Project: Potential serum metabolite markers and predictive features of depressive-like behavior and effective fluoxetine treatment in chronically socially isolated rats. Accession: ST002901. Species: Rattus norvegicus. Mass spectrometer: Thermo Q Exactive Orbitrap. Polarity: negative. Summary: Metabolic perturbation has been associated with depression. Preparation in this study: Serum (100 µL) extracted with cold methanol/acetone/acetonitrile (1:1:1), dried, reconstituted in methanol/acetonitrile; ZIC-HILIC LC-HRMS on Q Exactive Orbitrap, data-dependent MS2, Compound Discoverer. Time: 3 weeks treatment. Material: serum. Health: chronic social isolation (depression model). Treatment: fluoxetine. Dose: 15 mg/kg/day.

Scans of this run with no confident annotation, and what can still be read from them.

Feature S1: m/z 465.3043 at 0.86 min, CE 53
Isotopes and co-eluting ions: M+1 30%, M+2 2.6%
minor, 4-15%: 79.9577
major, 15-50%: 465.3042 [C27H45O4S- precursor]
dominant, 50-100%: 96.9611 [HO4S-]
Call: [M-H]- of C27H46O4S; probably cholesterol sulfate, CC(C)CCCC(C)C1CCC2C3CC=C4CC(OS(=O)(=O)O)CCC4(C)C3CCC12C or a near isomer.
Possible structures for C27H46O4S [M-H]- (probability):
cholesterol sulfate, CC(C)CCCC(C)C1CCC2C3CC=C4CC(OS(=O)(=O)O)CCC4(C)C3CCC12C, p=0.32
something else, p=0.68

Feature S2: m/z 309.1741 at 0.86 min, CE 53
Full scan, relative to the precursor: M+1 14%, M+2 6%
trace, 0-4%: 80.9654 122.9771
major, 15-50%: 79.9576 95.9531 309.1742 [C14H29O5S- precursor]
dominant, 50-100%: 96.9610 [HO4S-]
Call: [M-H]- of C14H30O5S; a weak lead is C12-ae1s (tentative), CCCCCCCCCCCCOCCOS(=O)(=O)O or something close to it. Class: Organic sulfuric acids and derivatives.
Possible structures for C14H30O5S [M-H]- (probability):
C12-ae1s (tentative), CCCCCCCCCCCCOCCOS(=O)(=O)O, p=0.64
something else, p=0.36

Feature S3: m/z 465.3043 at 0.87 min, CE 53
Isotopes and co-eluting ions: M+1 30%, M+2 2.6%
trace, 0-4%: 97.9603
minor, 4-15%: 79.9577
dominant, 50-100%: 96.9610 [HO4S-]
Call: [M-H]- of C27H46O4S; best candidate, uncertain: cholesterol sulfate, CC(C)CCCC(C)C1CCC2C3CC=C4CC(OS(=O)(=O)O)CCC4(C)C3CCC12C. Class: Steroids and steroid derivatives.
Possible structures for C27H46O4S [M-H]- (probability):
cholesterol sulfate, CC(C)CCCC(C)C1CCC2C3CC=C4CC(OS(=O)(=O)O)CCC4(C)C3CCC12C, p=0.52
something else, p=0.48

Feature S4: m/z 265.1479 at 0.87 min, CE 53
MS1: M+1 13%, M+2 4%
trace, 0-4%: 80.9572 91.9741 97.9656
minor, 4-15%: 95.9531 97.9602
major, 15-50%: 79.9577
dominant, 50-100%: 96.9610 [HO4S- (C12H24 lost)]
Call: [M-H]- of C12H26O4S; a weak lead is Dodecyl sulfate, CCCCCCCCCCCCOS(=O)(=O)O or something close to it. Class: Organic sulfuric acids and derivatives.
Possible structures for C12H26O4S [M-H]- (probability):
Dodecyl sulfate, CCCCCCCCCCCCOS(=O)(=O)O, p=0.61
something else, p=0.39

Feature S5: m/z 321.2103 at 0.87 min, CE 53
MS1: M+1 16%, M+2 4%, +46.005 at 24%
trace, 0-4%: 166.8365 190.9205
minor, 4-15%: 223.0286 253.1794
major, 15-50%: 79.9578 321.2113 [C16H33O4S- precursor]
dominant, 50-100%: 96.9611 [HO4S-]
Call: [M-H]- of C16H34O4S; probably Hexadecyl sulfate, CCCCCCCCCCCCCCCCOS(=O)(=O)O or a near isomer.
Possible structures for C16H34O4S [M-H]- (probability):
Hexadecyl sulfate, CCCCCCCCCCCCCCCCOS(=O)(=O)O, p=0.23
7-methylpentadecyl hydrogen sulfate, CCCCCCCCC(C)CCCCCCOS(=O)(=O)O, p=0.14
8-methylpentadecyl hydrogen sulfate, CCCCCCCC(C)CCCCCCCOS(=O)(=O)O, p=0.05
10-methylpentadecyl hydrogen sulfate, CCCCCC(C)CCCCCCCCCOS(=O)(=O)O, p=0.04
9-methylpentadecyl hydrogen sulfate, CCCCCCC(C)CCCCCCCCOS(=O)(=O)O, p=0.04
something else, p=0.50

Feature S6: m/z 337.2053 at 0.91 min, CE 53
major, 15-50%: 57.0731 79.9576 93.0161 104.9338 144.0252 187.8816
dominant, 50-100%: 96.9610 [HO4S-] 337.2054 [C16H33O5S- precursor]
Call: [M-H]- of C16H34O5S; probably 2-tetradecoxyethyl hydrogen sulfate, CCCCCCCCCCCCCCOCCOS(=O)(=O)O or a near isomer. Class: Organic sulfuric acids and derivatives. A better scan would help confirm this.
Possible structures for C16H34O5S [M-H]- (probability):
2-tetradecoxyethyl hydrogen sulfate, CCCCCCCCCCCCCCOCCOS(=O)(=O)O, p=0.74
something else, p=0.26

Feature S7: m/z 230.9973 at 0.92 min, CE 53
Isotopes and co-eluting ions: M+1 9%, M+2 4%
trace, 0-4%: 82.0066 91.0197 110.9774 123.0101
minor, 4-15%: 95.0148 [C5H3O2- (C3H4O4S lost)] 108.0230
major, 15-50%: 92.0276 [C6H4O-•] 136.0178 [C7H4O3-•] 230.9973 [C8H7O6S- precursor]
dominant, 50-100%: 151.0413 [C8H7O3- (SO3 lost)]
Call: Tentative composition C8H7O6S-.
Possible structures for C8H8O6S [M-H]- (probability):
methyl-4-hydroxybenzoate O-sulfate, COC(=O)c1ccc(OS(=O)(=O)O)cc1, p=0.19
Vanillin-4-sulfate, COc1cc(C=O)ccc1OS(=O)(=O)O, p=0.04
something else, p=0.77

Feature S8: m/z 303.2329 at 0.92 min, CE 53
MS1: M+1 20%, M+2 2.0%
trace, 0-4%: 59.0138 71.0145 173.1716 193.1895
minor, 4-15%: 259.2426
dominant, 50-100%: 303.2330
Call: The ion is C20H31O2-.

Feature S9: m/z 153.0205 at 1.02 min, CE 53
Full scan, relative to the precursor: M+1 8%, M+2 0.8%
trace, 0-4%: 65.0032 109.0670
major, 15-50%: 65.0396 [C5H5- (C2O4 lost)] 67.0189 [C4H3O- (C3H2O3 lost)] 91.0196 135.0102
dominant, 50-100%: 109.0309 153.0205 [C7H5O4- precursor]
Call: Likely formula C7H6O4 ([M-H]-, ion C7H5O4-).
Possible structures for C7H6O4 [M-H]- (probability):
3,5-dihydroxybenzoic acid, O=C(O)c1cc(O)cc(O)c1, p=0.13
2,4-Dihydroxybenzoic acid, O=C(O)c1ccc(O)cc1O, p=0.08
2,6-Dihydroxybenzoic acid, O=C(O)c1c(O)cccc1O, p=0.07
something else, p=0.72

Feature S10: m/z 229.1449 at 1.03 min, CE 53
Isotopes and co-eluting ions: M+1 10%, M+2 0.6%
minor, 4-15%: 57.0343 [C3H5O- (C9H16O3 lost)] 59.0138 [C2H3O2- (C10H18O2 lost)] 71.0503 [C4H7O- (C8H14O3 lost)] 101.0255 [C4H5O3- (C8H16O lost)] 127.1143 193.1243 [C12H17O2- (2 H2O lost)]
major, 15-50%: 149.1345 [C11H17- (CH4O4 lost)] 167.1452 [C11H19O- (CH2O3 lost)] 211.1347 [C12H19O3- (H2O lost)]
dominant, 50-100%: 229.1446 [C12H21O4- precursor]
Call: Likely formula C12H22O4 ([M-H]-, ion C12H21O4-).
Possible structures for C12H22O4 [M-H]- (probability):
Dodecanedioic acid, O=C(O)CCCCCCCCCCC(=O)O, p=0.22
something else, p=0.78

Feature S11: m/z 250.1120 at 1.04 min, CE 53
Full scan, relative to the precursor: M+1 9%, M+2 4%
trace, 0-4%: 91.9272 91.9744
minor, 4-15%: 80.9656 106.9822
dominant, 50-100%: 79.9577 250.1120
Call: Reads as calcium adduct ion (CaC12H20NO2-).

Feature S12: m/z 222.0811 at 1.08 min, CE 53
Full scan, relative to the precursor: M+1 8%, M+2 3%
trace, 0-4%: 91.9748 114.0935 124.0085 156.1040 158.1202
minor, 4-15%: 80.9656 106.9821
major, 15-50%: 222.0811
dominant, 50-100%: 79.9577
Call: Likely inorganic or metal-containing ion.

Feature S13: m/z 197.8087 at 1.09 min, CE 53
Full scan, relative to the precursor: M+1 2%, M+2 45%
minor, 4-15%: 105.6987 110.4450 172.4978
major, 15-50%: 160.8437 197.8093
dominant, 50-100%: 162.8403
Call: Likely inorganic or metal-containing ion. A better scan would help confirm this.

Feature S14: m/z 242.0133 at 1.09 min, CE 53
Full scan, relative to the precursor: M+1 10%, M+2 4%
minor, 4-15%: 70.0243 120.0469 134.0628 229.1283
major, 15-50%: 242.0136 [C9H8NO5S- precursor]
dominant, 50-100%: 162.0570 [C9H8NO2- (SO3 lost)]
Call: Likely formula C9H9NO5S ([M-H]-, ion C9H8NO5S-). Class: Organic sulfuric acids and derivatives. A better scan would help confirm this.
Possible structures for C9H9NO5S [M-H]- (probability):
O=C1CCc2c(cccc2OS(=O)(=O)O)N1 (in silico), p=0.10
something else, p=0.90

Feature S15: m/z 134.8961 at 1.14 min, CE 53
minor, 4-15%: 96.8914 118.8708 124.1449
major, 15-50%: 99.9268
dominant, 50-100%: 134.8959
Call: Likely inorganic or metal-containing ion.
